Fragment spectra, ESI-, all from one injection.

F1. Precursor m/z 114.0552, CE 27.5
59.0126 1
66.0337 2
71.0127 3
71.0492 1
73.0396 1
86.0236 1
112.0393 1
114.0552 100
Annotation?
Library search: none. No confident formula. Losses from the precursor: C2H4 to 86.0236, HNCO to 71.0492.

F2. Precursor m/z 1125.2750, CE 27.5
85.0283 3
135.0444 36
151.0031 7
161.0238 5
173.0451 3
178.9993 4
179.0345 35 [C9H7O4-]
191.0557 73 [C7H11O6-]
243.0300 6 [C13H7O5-]
255.0302 21
271.0253 44
272.0295 4
300.0280 76 [C15H8O7-•]
301.0350 29 [C15H9O7-]
353.0883 89 [C16H17O9-]
354.0918 5
515.1207 14 [C25H23O12-]
609.1472 100
610.1501 12
Annotation?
Best ion formula, uncertain: C52H53O28-. (p = 0.58).

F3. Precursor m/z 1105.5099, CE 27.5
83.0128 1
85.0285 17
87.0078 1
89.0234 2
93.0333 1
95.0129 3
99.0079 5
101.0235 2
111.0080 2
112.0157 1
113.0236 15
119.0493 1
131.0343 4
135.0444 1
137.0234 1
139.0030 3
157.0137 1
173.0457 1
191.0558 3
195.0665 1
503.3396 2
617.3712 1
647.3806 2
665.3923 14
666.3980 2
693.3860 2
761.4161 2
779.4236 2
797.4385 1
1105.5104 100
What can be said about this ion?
Ion C52H81O25-, likely [M-H]- of C52H82O25; structure open.

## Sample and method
Organism listed for the study: Solidago canadensis
Acquired on: Q Exactive
Project: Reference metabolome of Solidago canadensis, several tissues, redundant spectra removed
